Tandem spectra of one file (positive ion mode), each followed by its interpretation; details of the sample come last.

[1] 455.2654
[165.1008,145]
[181.1056,140]
[271.1464,129] C16H19N2O2+
[288.1724,329]
[330.1825,985] C18H24N3O3+
[331.1847,213]
[332.1915,97]
[417.0708,106]
[436.2124,134]
[455.2649,999] C25H35N4O4+ precursor
Call: Ion formula probably C25H35N4O4+. This scan alone may not settle the call. It comes off at 3.4 min.

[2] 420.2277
[174.1288,66] C12H16N+
[180.9885,92]
[235.1214,211] C16H15N2+
[275.1385,112] C15H19N2O3+
[295.1449,791] C18H19N2O2+
[296.1099,80]
[296.1454,209]
[376.9990,75]
[418.2132,83]
[420.2318,999] C25H30N3O3+ precursor
Call: Likely formula C25H29N3O3 ([M+H]+, ion C25H30N3O3+). This scan alone may not settle the call. It comes off at 3.5 min.

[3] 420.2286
[83.0852,48] C6H11+
[130.0662,46] C9H8N+
[220.1030,54]
[221.1061,43] C15H13N2+
[235.1216,144] C16H15N2+
[236.1278,76] C13H18NO3+
[295.1432,839] C18H19N2O2+
[296.1542,150]
[368.1030,52]
[420.2273,999]
Call: Likely formula C25H29N3O3 ([M+H]+, ion C25H30N3O3+). It comes off at 3.5 min.

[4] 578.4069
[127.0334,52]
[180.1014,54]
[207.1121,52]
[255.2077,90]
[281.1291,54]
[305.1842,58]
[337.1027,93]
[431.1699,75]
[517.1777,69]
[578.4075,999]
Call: Ion formula probably C33H56NO7+. This scan alone may not settle the call. It comes off at 3.5 min.

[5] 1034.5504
[161.1385,126]
[194.1157,105]
[339.1113,117]
[371.0892,120] C23H15O5+
[474.2130,130] C25H32NO8+
[500.2762,96]
[551.1747,96]
[673.2413,89]
[881.1701,123]
[1034.5460,999] C50H84NO21+ precursor
Call: [M+H]+ of C50H83NO21: Tomatine, CC1CCC2(NC1)OC1CC3C4CCC5CC(OC6OC(CO)C(OC7OC(CO)C(O)C(OC8OCC(O)C(O)C8O)C7OC7OC(CO)C(O)C(O)C7O)C(O)C6O)CCC5(C)C4CCC3(C)C1C2C, or an isomer much like it. This scan alone may not settle the call. It comes off at 3.5 min.
Candidates for C50H83NO21 [M+H]+, with the chance of each: 0.43 Tomatine, CC1CCC2(NC1)OC1CC3C4CCC5CC(OC6OC(CO)C(OC7OC(CO)C(O)C(OC8OCC(O)C(O)C8O)C7OC7OC(CO)C(O)C(O)C7O)C(O)C6O)CCC5(C)C4CCC3(C)C1C2C; 0.18 CC1CCC2(NC1)OC1CC3C4CCC5CC(OC6OC(CO)C(OC7OC(CO)C(OC8OCC(O)C(O)C8O)C(O)C7OC7OC(CO)C(O)C(O)C7O)C(O)C6O)CCC5(C)C4CCC3(C)C1C2C; 0.12 CC1CCC2(NC1)OC1CC3C4CCC5CC(OC6OC(CO)C(OC7OC(CO)C(O)C(OC8OCC(O)C(O)C8O)C7O)C(O)C6OC6OC(CO)C(O)C(O)C6O)CCC5(C)C4CCC3(C)C1C2C; 0.08 CC1CCC2(NC1)OC1CC3C4CCC5CC(OC6OC(CO)C(OC7OC(CO)C(O)C(O)C7OC7OC(CO)C(O)C(O)C7O)C(OC7OCC(O)C(O)C7O)C6O)CCC5(C)C4CCC3(C)C1C2C; 0.03 CC1CCC2(NC1)OC1CC3C4CCC5CC(C6(OC7OC(CO)C(O)C(O)C7O)OC(CO)C(O)C(OC7OC(CO)C(O)C(O)C7O)C6OC6OCC(O)C(O)C6O)CCC5(C)C4CCC3(C)C1C2C; 0.16 not listed

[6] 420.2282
[126.0917,83] C7H12NO+
[127.0937,38]
[180.1004,101]
[221.1024,42]
[235.1207,71]
[236.1310,39]
[295.1434,874] C18H19N2O2+
[296.1460,169]
[420.2290,999] C25H30N3O3+ precursor
Call: Likely formula C25H29N3O3 ([M+H]+, ion C25H30N3O3+). This scan alone may not settle the call. It comes off at 3.5 min.

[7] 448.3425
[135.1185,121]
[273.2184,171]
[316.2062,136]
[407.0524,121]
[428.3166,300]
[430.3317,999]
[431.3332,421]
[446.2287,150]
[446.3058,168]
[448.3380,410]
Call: Ion formula C27H46NO4+; adduct and structure open. It comes off at 3.5 min.

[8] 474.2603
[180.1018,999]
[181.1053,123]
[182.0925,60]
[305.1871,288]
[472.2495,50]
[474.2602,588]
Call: Formula candidates: C25H36N3O6+, score 0.16. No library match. It comes off at 3.5 min.

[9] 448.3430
[151.1142,58]
[161.1032,61]
[255.2191,55]
[342.2086,59]
[405.2160,89]
[428.3154,164]
[430.2909,103]
[430.3300,999] C27H44NO3+ loss of H2O
[431.3336,268]
[448.3386,189] C27H46NO4+ precursor
Call: Ion formula probably C27H46NO4+. Likely class: Steroids and steroid derivatives. It comes off at 3.5 min.

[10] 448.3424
[95.0821,91]
[161.1344,73]
[193.1116,81]
[428.3110,147]
[429.3203,83]
[430.2807,92]
[430.3333,999] C27H44NO3+ loss of H2O
[431.2754,119]
[431.3365,426]
[448.3486,262]
Call: Ion formula probably C27H46NO4+. It comes off at 3.5 min.

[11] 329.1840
[120.0779,29]
[126.0944,48]
[148.0746,50] C9H10NO+
[149.0602,267] C9H9O2+
[150.0636,27]
[232.1174,34]
[257.1029,26]
[293.2092,35]
[327.1844,34]
[329.1837,999] C19H25N2O3+ precursor
Call: Ion formula probably C19H25N2O3+. This scan alone may not settle the call. It comes off at 3.7 min.

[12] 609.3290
[124.0749,71] C7H10NO+
[180.1012,999] C10H14NO2+
[181.1060,109]
[303.1690,558] C17H23N2O3+
[304.1750,260]
[317.1534,43] C22H21O2+
[484.2521,78] C31H34NO4+
[485.2490,43]
[609.3273,223] C33H45N4O7+ precursor
Call: Likely formula C33H44N4O7 ([M+H]+, ion C33H45N4O7+). Likely class: Tetrapyrroles and derivatives. It comes off at 3.8 min.
Candidates for C33H44N4O7 [M+H]+, with the chance of each: 0.30 CCC1=C(C)C(Cc2[nH]c(Cc3[nH]c(CC4NC(=O)C(C)=C4CCO)c(C)c3CCC(=O)O)c(CCC(=O)O)c2C)NC1=O; 0.04 CC=C1C(=O)NC(Cc2[nH]c(Cc3[nH]c(=CC4NC(=O)C(C)C4CC)c(=CO)c3CCC(=O)O)c(CCC(=O)O)c2C)C1C; 0.04 CCC1C(=O)NC(Cc2[nH]c(Cc3[nH]c(C=C4NC(=O)C(C)C4CC)c(C)c3CCC(=O)O)c(CCC(=O)O)c2C)C1=CO; 0.62 not listed

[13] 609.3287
[180.1016,999] C10H14NO2+
[181.1065,159]
[303.1117,47] C19H15N2O2+
[303.1693,939] C17H23N2O3+
[304.1712,168]
[317.1482,59]
[337.1047,47]
[472.2430,67] C25H34N3O6+
[484.2474,61]
[609.3254,429] C33H45N4O7+ precursor
Call: Likely formula C33H44N4O7 ([M+H]+, ion C33H45N4O7+). It comes off at 3.8 min.
Candidates for C33H44N4O7 [M+H]+, with the chance of each: 0.30 CCC1=C(C)C(Cc2[nH]c(Cc3[nH]c(CC4NC(=O)C(C)=C4CCO)c(C)c3CCC(=O)O)c(CCC(=O)O)c2C)NC1=O; 0.04 CC=C1C(=O)NC(Cc2[nH]c(Cc3[nH]c(=CC4NC(=O)C(C)C4CC)c(=CO)c3CCC(=O)O)c(CCC(=O)O)c2C)C1C; 0.04 CCC1C(=O)NC(Cc2[nH]c(Cc3[nH]c(C=C4NC(=O)C(C)C4CC)c(C)c3CCC(=O)O)c(CCC(=O)O)c2C)C1=CO; 0.62 not listed

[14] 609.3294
[124.0717,75]
[180.1027,999] C10H14NO2+
[181.1056,167]
[287.1447,61] C21H19O+
[303.1715,885] C17H23N2O3+
[304.1735,150]
[305.1779,157]
[317.1477,79]
[484.2486,77] C31H34NO4+
[609.3347,274] C33H45N4O7+ precursor
Call: Likely formula C33H44N4O7 ([M+H]+, ion C33H45N4O7+). It comes off at 3.8 min.
Candidates for C33H44N4O7 [M+H]+, with the chance of each: 0.30 CCC1=C(C)C(Cc2[nH]c(Cc3[nH]c(CC4NC(=O)C(C)=C4CCO)c(C)c3CCC(=O)O)c(CCC(=O)O)c2C)NC1=O; 0.04 CC=C1C(=O)NC(Cc2[nH]c(Cc3[nH]c(=CC4NC(=O)C(C)C4CC)c(=CO)c3CCC(=O)O)c(CCC(=O)O)c2C)C1C; 0.04 CCC1C(=O)NC(Cc2[nH]c(Cc3[nH]c(C=C4NC(=O)C(C)C4CC)c(C)c3CCC(=O)O)c(CCC(=O)O)c2C)C1=CO; 0.62 not listed

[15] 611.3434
[180.1016,999] C10H14NO2+
[181.1048,121]
[303.1721,170]
[304.1810,62] C20H22N3+
[305.1882,140]
[609.3253,85]
[611.3445,53] C33H47N4O7+ precursor
Call: Likely formula C33H46N4O7 ([M+H]+, ion C33H47N4O7+). Likely class: Tetrapyrroles and derivatives. It comes off at 3.9 min.

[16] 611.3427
[180.1022,999] C10H14NO2+
[181.1062,143]
[303.1686,191]
[304.1714,52]
[305.1864,403] C17H25N2O3+
[306.1895,80]
[609.3422,91]
[611.3446,252] C33H47N4O7+ precursor
Call: Likely formula C33H46N4O7 ([M+H]+, ion C33H47N4O7+). It comes off at 3.9 min.

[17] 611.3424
[180.1024,999] C10H14NO2+
[181.1050,129]
[182.0818,47] C9H12NO3+
[303.1700,272] C17H23N2O3+
[304.1720,78]
[305.1856,293] C17H25N2O3+
[306.1908,54]
[484.2466,103]
[609.3256,246]
[611.3465,185] C33H47N4O7+ precursor
Call: Likely formula C33H46N4O7 ([M+H]+, ion C33H47N4O7+). Likely class: Tetrapyrroles and derivatives. It comes off at 3.9 min.

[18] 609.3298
[124.0767,85] C7H10NO+
[180.1031,999] C10H14NO2+
[181.1049,139]
[182.0810,50] C9H12NO3+
[303.1711,465] C17H23N2O3+
[304.1722,166]
[305.1860,141] C17H25N2O3+
[484.2449,192]
[485.2478,67]
[609.3276,217] C33H45N4O7+ precursor
Call: Likely formula C33H44N4O7 ([M+H]+, ion C33H45N4O7+). Likely class: Tetrapyrroles and derivatives. It comes off at 3.9 min.
Candidates for C33H44N4O7 [M+H]+, with the chance of each: 0.30 CCC1=C(C)C(Cc2[nH]c(Cc3[nH]c(CC4NC(=O)C(C)=C4CCO)c(C)c3CCC(=O)O)c(CCC(=O)O)c2C)NC1=O; 0.04 CC=C1C(=O)NC(Cc2[nH]c(Cc3[nH]c(=CC4NC(=O)C(C)C4CC)c(=CO)c3CCC(=O)O)c(CCC(=O)O)c2C)C1C; 0.04 CCC1C(=O)NC(Cc2[nH]c(Cc3[nH]c(C=C4NC(=O)C(C)C4CC)c(C)c3CCC(=O)O)c(CCC(=O)O)c2C)C1=CO; 0.62 not listed

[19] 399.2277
[107.0479,112] C7H7O+
[126.0886,153]
[150.0914,117] C9H12NO+
[168.1022,532] C9H14NO2+
[274.1451,189] C16H20NO3+
[275.1729,99]
[293.1874,760] C16H25N2O3+
[294.1892,208]
[337.1091,135]
[399.2290,999] C23H31N2O4+ precursor
Call: Likely formula C23H30N2O4 ([M+H]+, ion C23H31N2O4+). This scan alone may not settle the call. It comes off at 3.9 min.

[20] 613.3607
[138.0912,42] C8H12NO+
[180.1018,999] C10H14NO2+
[181.1071,115]
[303.1706,93] C17H23N2O3+
[305.1852,276] C17H25N2O3+
[306.1885,69]
[610.3433,57]
[611.3548,52]
[613.3592,68]
Call: Ion formula probably C33H49N4O7+. Likely class: Tetrapyrroles and derivatives. It comes off at 3.9 min.

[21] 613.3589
[180.1024,999] C10H14NO2+
[181.1040,137]
[303.1751,55] C22H23O+
[305.1872,452] C17H25N2O3+
[306.1907,99]
[611.3466,103]
[613.3577,258] C33H49N4O7+ precursor
Call: Ion formula probably C33H49N4O7+. Likely class: Tetrapyrroles and derivatives. It comes off at 3.9 min.

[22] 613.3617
[180.1026,999] C10H14NO2+
[181.1032,120]
[305.1862,260] C17H25N2O3+
[611.3563,45]
[613.3613,133]
Call: Ion formula probably C33H49N4O7+. It comes off at 4.0 min.

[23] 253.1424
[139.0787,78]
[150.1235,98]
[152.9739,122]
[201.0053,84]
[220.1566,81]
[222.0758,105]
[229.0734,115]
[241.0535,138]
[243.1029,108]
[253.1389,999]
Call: Ion formula probably C12H22NaO4+. This ion alone may not settle the call. It comes off at 4.0 min.

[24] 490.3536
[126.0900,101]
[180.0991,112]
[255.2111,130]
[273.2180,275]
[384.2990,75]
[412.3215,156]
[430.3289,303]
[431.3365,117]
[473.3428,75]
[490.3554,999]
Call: Ion formula probably C29H48NO5+. It comes off at 4.0 min.

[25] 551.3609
[227.1551,26] C15H19N2+
[241.1694,25] C16H21N2+
[299.1750,39] C18H23N2O2+
[300.1832,86]
[301.1901,306] C18H25N2O2+
[302.1956,65]
[426.2756,338] C25H36N3O3+
[427.2781,83]
[549.3441,115]
[551.3589,999] C32H47N4O4+ precursor
Call: Ion formula probably C32H47N4O4+. It comes off at 4.1 min.

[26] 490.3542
[138.0951,75]
[180.1038,99]
[255.2113,108] C19H27+
[273.2203,322] C19H29O+
[383.3034,88]
[412.3213,124] C27H42NO2+ loss of C2H6O3
[413.3209,94]
[430.3327,420] C27H44NO3+ loss of C2H4O2
[431.3395,213]
[490.3524,999] C29H48NO5+ precursor
Call: Ion formula probably C29H48NO5+. Likely class: Steroids and steroid derivatives. It comes off at 4.1 min.
Candidates for C29H47NO5 [M+H]+, with the chance of each: 0.11 CC(=O)OC1CC2C3CCC4C(=O)C(O)CCC4(C)C3CCC2(C)C1C(C)C1NCC(C)CC1O; 0.03 CC(=O)OC1CC(CO)CNC12OC1CC3C4CCC5CC(O)CCC5(C)C4CCC3(C)C1C2C (in silico); 0.86 not listed

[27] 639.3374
[126.0917,72] C7H12NO+
[180.1022,999] C10H14NO2+
[181.1044,124]
[305.1860,131] C17H25N2O3+
[345.1860,76] C24H25O2+
[347.1590,344]
[348.1660,89] C15H26NO8+
[349.1761,224] C18H25N2O5+
[593.3342,72] C33H45N4O6+ loss of CH2O2
[639.3411,100] C34H47N4O8+ precursor
Call: Likely formula C34H46N4O8 ([M+H]+, ion C34H47N4O8+). This scan alone may not settle the call. It comes off at 4.1 min.

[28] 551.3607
[227.1554,37] C15H19N2+
[299.1739,30]
[300.1840,83]
[301.1911,351] C18H25N2O2+
[302.1965,60]
[426.2744,341] C25H36N3O3+
[427.2784,114]
[428.2810,28]
[549.3438,51]
[551.3605,999] C32H47N4O4+ precursor
Call: Ion formula probably C32H47N4O4+. It comes off at 4.1 min.

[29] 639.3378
[180.1018,999] C10H14NO2+
[181.1048,134]
[305.1895,210] C22H25O+
[347.1585,543]
[348.1659,63] C15H26NO8+
[349.1775,103]
[468.2395,65] C27H34NO6+
[470.2720,79]
[637.2711,68]
[637.3314,63]
Call: Likely formula C34H46N4O8 ([M+H]+, ion C34H47N4O8+). This scan alone may not settle the call. It comes off at 4.1 min.

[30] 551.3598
[180.1019,17] C10H14NO2+
[227.1546,33] C15H19N2+
[241.1697,25] C16H21N2+
[300.1849,42]
[301.1908,301] C18H25N2O2+
[302.1933,71]
[426.2766,298]
[427.2801,84]
[549.3445,46]
[551.3594,999] C32H47N4O4+ precursor
Call: Ion formula probably C32H47N4O4+. It comes off at 4.1 min.

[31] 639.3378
[180.1017,999] C10H14NO2+
[305.1860,144] C17H25N2O3+
[343.1681,81]
[344.1760,81] C22H22N3O+
[347.1593,371] C18H23N2O5+
[349.1818,196] C23H25O3+
[470.2729,139]
[518.2576,95] C31H36NO6+
[593.3423,82]
[639.3466,175] C34H47N4O8+ precursor
Call: Ion formula probably C34H47N4O8+. This scan alone may not settle the call. It comes off at 4.1 min.

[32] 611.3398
[150.0902,433]
[168.1009,393]
[180.1026,999] C10H14NO2+
[181.1060,174]
[275.1764,198] C16H23N2O2+
[293.1850,595] C16H25N2O3+
[294.1992,165]
[305.1871,321] C17H25N2O3+
[319.1644,117] C17H23N2O4+
[611.3409,561] C33H47N4O7+ precursor
Call: Ion formula probably C33H47N4O7+. This scan alone may not settle the call. It comes off at 4.1 min.

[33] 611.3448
[150.0909,187] C9H12NO+
[168.1022,351] C9H14NO2+
[180.1015,999] C10H14NO2+
[275.1790,214] C21H23+
[293.1842,574]
[294.1922,203] C13H28NO6+
[305.1869,201] C17H25N2O3+
[337.0982,154]
[609.3247,141]
[611.3500,450] C33H47N4O7+ precursor
Call: Likely formula C33H46N4O7 ([M+H]+, ion C33H47N4O7+). This scan alone may not settle the call. It comes off at 4.2 min.

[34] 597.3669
[166.0870,125] C9H12NO2+
[180.1024,288] C10H14NO2+
[285.1619,96]
[305.1865,124] C17H25N2O3+
[345.1807,478] C19H25N2O4+
[346.1856,145]
[430.2708,185] C24H36N3O4+
[470.2656,571]
[471.2677,165]
[595.3502,999]
Call: Ion formula C33H49N4O6+; adduct and structure open. Likely class: Tetrapyrroles and derivatives. It comes off at 4.2 min.

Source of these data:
Source: Homo sapiens
Instrument: impact
Material: feces
Time: day 18
Extract: ethanol-water (9:1)
Clinical group: healthy
Method: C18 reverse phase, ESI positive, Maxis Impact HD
Title: Malawi Legume Study
Tags: Stool, metabolomics
